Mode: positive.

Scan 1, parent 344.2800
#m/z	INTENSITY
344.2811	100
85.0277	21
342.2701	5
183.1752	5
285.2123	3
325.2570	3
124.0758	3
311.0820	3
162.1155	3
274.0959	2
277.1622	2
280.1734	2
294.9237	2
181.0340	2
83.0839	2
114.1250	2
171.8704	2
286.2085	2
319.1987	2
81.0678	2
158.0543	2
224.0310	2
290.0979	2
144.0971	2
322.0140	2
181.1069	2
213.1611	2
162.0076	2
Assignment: The ion is C19H38NO4+. Retention time: 297 s.

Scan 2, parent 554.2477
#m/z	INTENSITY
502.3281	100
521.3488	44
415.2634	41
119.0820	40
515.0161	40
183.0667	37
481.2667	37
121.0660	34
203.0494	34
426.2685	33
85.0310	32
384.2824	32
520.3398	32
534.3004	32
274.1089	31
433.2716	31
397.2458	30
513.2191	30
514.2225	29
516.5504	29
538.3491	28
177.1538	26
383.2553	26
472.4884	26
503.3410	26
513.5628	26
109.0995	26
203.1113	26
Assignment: Small ions: 121.0660 C8H9O+. Retention time: 296 s.

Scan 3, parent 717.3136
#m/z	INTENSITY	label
299.1397	100	C17H19N2O3+
300.1416	32
431.1788	14
585.2740	12	C33H37N4O6+
670.9985	9
417.3289	8
531.0747	8
709.1331	8
112.0464	8
626.5981	8
393.9718	7
659.9807	7
178.8900	7
676.0229	7
422.9344	6
292.0356	6
601.6309	6
278.1369	6
356.2129	6	C24H26N3+
458.8782	6
634.1881	6
177.0081	6
271.1400	6
316.9936	6
311.8213	6
235.9957	5
537.2513	5	C32H33N4O4+
544.2623	5
Assignment: Ion formula probably C38H45N4O10+. This scan alone may not settle the call. Retention time: 305 s.
Chance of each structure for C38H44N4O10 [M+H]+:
  C=CC1=C(C)C(=Cc2[nH]c(Cc3[nH]c(C=C4NC(=O)C(C)=C4C=C)c(C)c3CCC(=O)O)c(CCC(=O)OC3OCC(O)C(O)C3O)c2C)NC1=O 0.25
  not listed 0.75

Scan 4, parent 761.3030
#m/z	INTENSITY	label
299.1379	100	C17H19N2O3+
475.1740	72
476.1729	24
300.1427	16
241.1319	13	C15H17N2O+
477.1826	10
301.1523	6
585.2704	6	C33H37N4O6+
640.2540	5
284.1140	5	C13H18NO6+
341.1495	5	C19H21N2O4+
299.0943	5
177.0939	4
297.1188	4
464.2198	4
645.9024	4
239.1158	4
97.0139	4
282.1193	4
252.1578	3
498.0628	3
718.4692	3
285.1255	3
300.2765	3
542.9747	3
207.1796	3
Assignment: Ion formula probably C39H45N4O12+. Retention time: 297 s.
Chance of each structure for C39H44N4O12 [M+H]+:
  Bilirubin glucuronide, C=CC1=C(C)C(=Cc2[nH]c(Cc3[nH]c(C=C4NC(=O)C(C)=C4C=C)c(C)c3CCC(=O)O)c(CCC(=O)OC3OC(C(=O)O)C(O)C(O)C3O)c2C)NC1=O 0.30
  mono(glucosyluronic acid)bilirubin, C=CC1=C(C)C(=Cc2[nH]c(Cc3[nH]c(C=C4NC(=O)C(C)=C4C=C)c(C)c3CCC(=O)OC3OC(C(=O)O)C(O)C(O)C3O)c(CCC(=O)O)c2C)NC1=O 0.12
  C=CC1=C(C)C(=Cc2[nH]c(Cc3[nH]c(C=C4NC(=O)C(C)=C4C=C)c(C)c3CCC(=O)O)c(CCC(=O)OC3C(O)OC(C(=O)O)C(O)C3O)c2C)NC1=O 0.08
  not listed 0.50

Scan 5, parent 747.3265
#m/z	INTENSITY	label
299.1409	100
461.1908	40
300.1438	15
282.1368	9
462.1956	9
301.1544	9	C17H21N2O3+
585.2711	9	C33H37N4O6+
744.3248	8
271.1427	7	C16H19N2O2+
587.2438	7
604.3136	7
240.1240	7	C12H18NO4+
464.0294	7
109.0251	7
595.0560	7
448.9052	7
408.0357	6
460.9959	6
273.1583	6	C16H21N2O2+
95.0857	6	C7H11+
401.1861	6
457.1361	6
373.1109	5
443.1960	5
450.9575	5
510.0086	5
604.7971	5
84.0442	5	C4H6NO+
Assignment: Ion formula probably C39H47N4O11+. This scan alone may not settle the call. Retention time: 296 s.
Chance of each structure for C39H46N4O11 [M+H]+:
  C=CC1=C(C)C(=Cc2[nH]c(Cc3[nH]c(C=C4NC(=O)C(C)=C4C=C)c(C)c3CCC(=O)OCC3OC(O)C(O)C(O)C3O)c(CCC(=O)O)c2C)NC1=O 0.25
  C=CC1=C(C)C(=Cc2[nH]c(Cc3[nH]c(C=C4NC(=O)C(C)=C4C=C)c(C)c3CCC(=O)O)c(CCC(=O)OC3OC(CO)C(O)C(O)C3O)c2C)NC1=O 0.05
  not listed 0.70

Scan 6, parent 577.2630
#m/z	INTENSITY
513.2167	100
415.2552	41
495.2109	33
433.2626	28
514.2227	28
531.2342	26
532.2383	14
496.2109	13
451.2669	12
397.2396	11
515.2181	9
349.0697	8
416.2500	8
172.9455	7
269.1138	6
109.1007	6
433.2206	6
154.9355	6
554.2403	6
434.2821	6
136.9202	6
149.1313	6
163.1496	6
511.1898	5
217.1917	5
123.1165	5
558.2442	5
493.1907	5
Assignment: Losses from the precursor: CH3NO to 532.2383. Small ions: 123.1165 C9H15+. Retention time: 295 s.

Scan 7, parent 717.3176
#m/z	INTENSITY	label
299.1396	100	C17H19N2O3+
585.2726	24	C33H37N4O6+
300.1407	19
431.2398	14
431.1871	13
239.1183	13	C15H15N2O+
301.1502	13
383.0504	11
671.0258	10
712.1666	10
374.0101	10
495.0724	10
610.3984	10
634.0339	10
309.2297	9
343.1043	9
448.0110	9
442.9775	8
602.1240	8
650.8000	8
210.8935	8
224.1055	8
258.1055	8
307.0377	8
334.9810	8
437.1890	8
463.9989	8
556.4661	8
Assignment: Ion formula probably C38H45N4O10+. This scan alone may not settle the call. Retention time: 299 s.
Chance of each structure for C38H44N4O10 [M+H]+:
  C=CC1=C(C)C(=Cc2[nH]c(Cc3[nH]c(C=C4NC(=O)C(C)=C4C=C)c(C)c3CCC(=O)O)c(CCC(=O)OC3OCC(O)C(O)C3O)c2C)NC1=O 0.25
  not listed 0.75

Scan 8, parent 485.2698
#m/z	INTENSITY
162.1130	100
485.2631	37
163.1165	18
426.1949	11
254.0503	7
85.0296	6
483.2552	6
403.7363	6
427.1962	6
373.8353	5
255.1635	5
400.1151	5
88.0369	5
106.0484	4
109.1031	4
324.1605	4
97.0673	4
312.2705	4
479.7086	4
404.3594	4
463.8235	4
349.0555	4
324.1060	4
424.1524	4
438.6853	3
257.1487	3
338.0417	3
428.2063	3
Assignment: Losses from the precursor: C3H9N to 426.1949. Small ions: 85.0296 C4H5O2+. Retention time: 292 s.

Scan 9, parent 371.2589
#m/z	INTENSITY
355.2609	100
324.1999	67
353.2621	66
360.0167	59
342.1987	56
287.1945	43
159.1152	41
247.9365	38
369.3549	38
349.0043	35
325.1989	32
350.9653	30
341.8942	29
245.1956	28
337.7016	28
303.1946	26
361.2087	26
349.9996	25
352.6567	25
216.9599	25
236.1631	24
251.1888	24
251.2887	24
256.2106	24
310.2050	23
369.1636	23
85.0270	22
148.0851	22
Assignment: Ion formula probably C24H35O3+. Retention time: 304 s.

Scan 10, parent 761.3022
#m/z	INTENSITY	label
475.1713	100	C23H27N2O9+
299.1392	95	C17H19N2O3+
476.1797	22
300.1416	17
761.3018	8	precursor
180.1038	8
477.1824	7
241.1351	7	C15H17N2O+
463.1732	6
240.1240	5	C12H18NO4+
622.0342	5
460.1605	5	C23H26NO9+
224.1126	5	C8H18NO6+
302.1552	5
694.9098	5
254.1460	5
237.1036	4	C15H13N2O+
303.1601	4
350.3530	4
357.2894	4	C23H37N2O+
583.1956	4
632.1061	4
474.1617	4	C20H28NO12+
618.3668	4
584.7507	4
272.1474	4
450.0845	4
301.1508	3
Assignment: [M+H]+ of C39H44N4O12; a weak lead is Bilirubin glucuronide, C=CC1=C(C)C(=Cc2[nH]c(Cc3[nH]c(C=C4NC(=O)C(C)=C4C=C)c(C)c3CCC(=O)O)c(CCC(=O)OC3OC(C(=O)O)C(O)C(O)C3O)c2C)NC1=O or something close to it. Class: Tetrapyrroles and derivatives. Retention time: 296 s.
Chance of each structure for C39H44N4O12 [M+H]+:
  Bilirubin glucuronide, C=CC1=C(C)C(=Cc2[nH]c(Cc3[nH]c(C=C4NC(=O)C(C)=C4C=C)c(C)c3CCC(=O)O)c(CCC(=O)OC3OC(C(=O)O)C(O)C(O)C3O)c2C)NC1=O 0.23
  mono(glucosyluronic acid)bilirubin, C=CC1=C(C)C(=Cc2[nH]c(Cc3[nH]c(C=C4NC(=O)C(C)=C4C=C)c(C)c3CCC(=O)OC3OC(C(=O)O)C(O)C(O)C3O)c(CCC(=O)O)c2C)NC1=O 0.21
  C=CC1=C(C)C(=Cc2[nH]c(Cc3[nH]c(C=C4NC(=O)C(C)=C4C=C)c(C)c3CCC(=O)O)c(CCC(=O)OC3C(O)C(O)OC(C(=O)O)C3O)c2C)NC1=O 0.03
  C=CC1=C(C)C(=Cc2[nH]c(Cc3[nH]c(C=C4NC(=O)C(C)=C4C=C)c(C)c3CCC(=O)O)c(CCC(=O)OC3C(O)OC(C(=O)O)C(O)C3O)c2C)NC1=O 0.03
  not listed 0.50

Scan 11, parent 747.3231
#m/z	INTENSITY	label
299.1378	100	C17H19N2O3+
461.1917	42
300.1430	33
585.2687	15
462.1969	11
457.1602	8
747.3219	8	precursor
744.2930	7
271.1472	5	C21H19+
586.2795	5
239.1181	5	C15H15N2O+
622.0355	4
301.1567	3
687.2546	3
Assignment: Ion formula probably C39H47N4O11+. Retention time: 294 s.
Chance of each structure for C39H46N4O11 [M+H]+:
  C=CC1=C(C)C(=Cc2[nH]c(Cc3[nH]c(C=C4NC(=O)C(C)=C4C=C)c(C)c3CCC(=O)OCC3OC(O)C(O)C(O)C3O)c(CCC(=O)O)c2C)NC1=O 0.38
  C=CC1=C(C)C(=Cc2[nH]c(Cc3[nH]c(C=C4NC(=O)C(C)=C4C=C)c(C)c3CCC(=O)O)c(CCC(=O)OC3OC(CO)C(O)C(O)C3O)c2C)NC1=O 0.15
  not listed 0.47

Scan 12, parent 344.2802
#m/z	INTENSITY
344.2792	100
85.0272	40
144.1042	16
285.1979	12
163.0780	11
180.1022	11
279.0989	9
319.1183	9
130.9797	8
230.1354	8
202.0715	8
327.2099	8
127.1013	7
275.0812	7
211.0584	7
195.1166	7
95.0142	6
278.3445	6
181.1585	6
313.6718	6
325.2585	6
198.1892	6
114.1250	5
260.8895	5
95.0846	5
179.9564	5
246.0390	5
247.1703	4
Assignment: Ion formula probably C19H38NO4+. Retention time: 294 s.

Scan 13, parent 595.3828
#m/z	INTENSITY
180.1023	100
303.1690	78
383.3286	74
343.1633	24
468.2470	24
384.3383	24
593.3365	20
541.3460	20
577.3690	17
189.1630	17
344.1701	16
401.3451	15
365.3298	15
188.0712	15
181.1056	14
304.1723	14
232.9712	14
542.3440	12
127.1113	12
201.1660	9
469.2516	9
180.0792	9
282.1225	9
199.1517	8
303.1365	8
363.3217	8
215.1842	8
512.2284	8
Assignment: The ion is C33H55O9+. This scan alone may not settle the call. Some main peaks are unassigned, so the spectrum may be mixed. Retention time: 289 s.

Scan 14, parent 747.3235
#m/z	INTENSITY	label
299.1407	100	C17H19N2O3+
461.1911	56
300.1421	22
585.2781	16
242.1416	13
299.1008	8
212.1356	6
242.9981	6
463.1933	6
462.1902	6
287.1394	5	C16H19N2O3+
744.2848	5
457.1587	5
301.1378	5
148.0719	4	C4H10N3O3+
225.1011	4	C14H13N2O+
627.0773	4
241.1335	4
618.4996	4
452.0584	4
484.3488	4
183.0877	4
550.5869	4
610.7852	4
185.9737	3
228.9174	3
297.1143	3
357.2787	3
Assignment: Ion formula probably C39H47N4O11+. Retention time: 294 s.
Chance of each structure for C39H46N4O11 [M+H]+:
  C=CC1=C(C)C(=Cc2[nH]c(Cc3[nH]c(C=C4NC(=O)C(C)=C4C=C)c(C)c3CCC(=O)OCC3OC(O)C(O)C(O)C3O)c(CCC(=O)O)c2C)NC1=O 0.38
  C=CC1=C(C)C(=Cc2[nH]c(Cc3[nH]c(C=C4NC(=O)C(C)=C4C=C)c(C)c3CCC(=O)O)c(CCC(=O)OC3OC(CO)C(O)C(O)C3O)c2C)NC1=O 0.13
  not listed 0.49

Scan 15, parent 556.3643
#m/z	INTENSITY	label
502.3307	100	C33H44NO3+ (loss of 3 H2O)
520.3438	61	C33H46NO4+ (loss of 2 H2O)
503.3291	38
538.3553	31	C33H48NO5+ (loss of H2O)
130.0870	30	C6H12NO2+
337.2534	29	C24H33O+
553.2911	28
166.0845	27
319.2450	21
513.2142	20
554.2971	20
521.3499	18
333.2083	15
338.2535	13	C16H36NO6+
504.3497	13
121.1010	12	C9H13+
227.1425	11	C16H19O+
164.9186	11
157.0476	11
415.2450	11	C25H35O5+
143.0839	10
295.2415	9	C22H31+
159.1156	9
416.2566	9
199.1498	9	C15H19+
535.0275	9
291.2094	9	C22H27+
531.2145	9
Assignment: Likely Phe-CA, CC(CCC(=O)NC(Cc1ccccc1)C(=O)O)C1CCC2C3C(O)CC4CC(O)CCC4(C)C3CC(O)C12C or a close isomer (C33H49NO6, [M+H]+). Class: Steroids and steroid derivatives. Retention time: 294 s.
Chance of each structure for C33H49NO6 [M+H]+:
  Phe-CA, CC(CCC(=O)NC(Cc1ccccc1)C(=O)O)C1CCC2C3C(O)CC4CC(O)CCC4(C)C3CC(O)C12C 0.16
  not listed 0.84

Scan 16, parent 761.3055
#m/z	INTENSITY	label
299.1381	100	C17H19N2O3+
475.1699	54
476.1676	20
300.1466	13
640.2592	8	C37H38NO9+
241.1320	8	C15H17N2O+
759.2838	7
761.2956	6	precursor
226.1070	6	C11H16NO4+
257.1308	5	C20H17+
552.5161	5
438.0890	5
180.1032	5	C10H14NO2+
583.2517	4
239.1255	4	C8H19N2O6+
271.1417	4
759.3337	4
284.1255	4
442.1495	4
475.1035	4
536.7243	4
474.1736	4
671.2988	4
692.0846	4
397.4357	3
264.9898	3
301.1358	3
319.0081	3
Assignment: Ion formula probably C39H45N4O12+. Retention time: 295 s.
Chance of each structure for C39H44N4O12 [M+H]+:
  Bilirubin glucuronide, C=CC1=C(C)C(=Cc2[nH]c(Cc3[nH]c(C=C4NC(=O)C(C)=C4C=C)c(C)c3CCC(=O)O)c(CCC(=O)OC3OC(C(=O)O)C(O)C(O)C3O)c2C)NC1=O 0.30
  mono(glucosyluronic acid)bilirubin, C=CC1=C(C)C(=Cc2[nH]c(Cc3[nH]c(C=C4NC(=O)C(C)=C4C=C)c(C)c3CCC(=O)OC3OC(C(=O)O)C(O)C(O)C3O)c(CCC(=O)O)c2C)NC1=O 0.10
  C=CC1=C(C)C(=Cc2[nH]c(Cc3[nH]c(C=C4NC(=O)C(C)=C4C=C)c(C)c3CCC(=O)O)c(CCC(=O)OC3C(O)OC(C(=O)O)C(O)C3O)c2C)NC1=O 0.04
  C=CC1=C(C)C(=CC2=NC(Cc3[nH]c(C=C4NC(=O)C(C)=C4C=C)c(C)c3CCC(=O)OC3OC(C(=O)O)C(O)C(O)C3O)C(CCC(=O)O)=C2C)NC1=O 0.03
  not listed 0.53

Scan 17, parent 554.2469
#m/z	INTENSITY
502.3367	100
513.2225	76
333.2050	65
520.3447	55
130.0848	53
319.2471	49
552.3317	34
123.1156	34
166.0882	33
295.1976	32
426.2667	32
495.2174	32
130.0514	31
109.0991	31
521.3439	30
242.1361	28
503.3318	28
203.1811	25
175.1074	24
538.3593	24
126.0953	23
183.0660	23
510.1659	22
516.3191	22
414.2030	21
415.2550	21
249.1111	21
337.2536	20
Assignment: Unassigned. Retention time: 295 s.

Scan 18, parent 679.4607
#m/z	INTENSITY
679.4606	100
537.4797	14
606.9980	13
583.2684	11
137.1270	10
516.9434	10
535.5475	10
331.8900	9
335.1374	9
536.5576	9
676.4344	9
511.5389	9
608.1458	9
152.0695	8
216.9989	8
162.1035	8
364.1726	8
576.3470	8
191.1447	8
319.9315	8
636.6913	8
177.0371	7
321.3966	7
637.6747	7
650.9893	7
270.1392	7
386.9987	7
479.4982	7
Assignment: Ion formula probably C33H68NaO12+. This ion alone may not settle the call. Retention time: 307 s.

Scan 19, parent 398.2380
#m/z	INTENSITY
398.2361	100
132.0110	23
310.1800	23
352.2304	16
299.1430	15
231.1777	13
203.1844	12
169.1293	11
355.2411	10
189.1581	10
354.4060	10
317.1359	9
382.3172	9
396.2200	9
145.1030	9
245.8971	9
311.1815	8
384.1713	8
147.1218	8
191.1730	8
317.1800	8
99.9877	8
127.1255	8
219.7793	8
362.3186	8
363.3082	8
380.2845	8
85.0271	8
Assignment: Ion formula probably C21H36NO4S+. This scan alone may not settle the call. Retention time: 307 s.

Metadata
Species: Homo sapiens
Mass spectrometer: impact
Time: day 2
Extract: ethanol-water (9:1)
Method: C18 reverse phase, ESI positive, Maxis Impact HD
Material: feces
Clinical group: healthy
Title: Malawi Legume Study
Tags: Stool, metabolomics
Repository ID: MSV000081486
